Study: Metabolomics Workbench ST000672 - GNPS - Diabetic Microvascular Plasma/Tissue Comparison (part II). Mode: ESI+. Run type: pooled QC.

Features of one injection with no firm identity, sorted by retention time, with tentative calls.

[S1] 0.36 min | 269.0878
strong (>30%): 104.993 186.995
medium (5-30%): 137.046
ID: Best ion formula, uncertain: C10H13N4O5+.

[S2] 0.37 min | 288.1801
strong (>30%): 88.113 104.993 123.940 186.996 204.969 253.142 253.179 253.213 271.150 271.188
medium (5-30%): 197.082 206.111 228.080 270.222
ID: Fragments with one fitting formula: 88.113 C5H14N+.

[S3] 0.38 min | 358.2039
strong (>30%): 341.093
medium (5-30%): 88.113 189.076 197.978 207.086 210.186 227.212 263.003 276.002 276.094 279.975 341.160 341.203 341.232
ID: Fragments with one fitting formula: 88.113 C5H14N+.
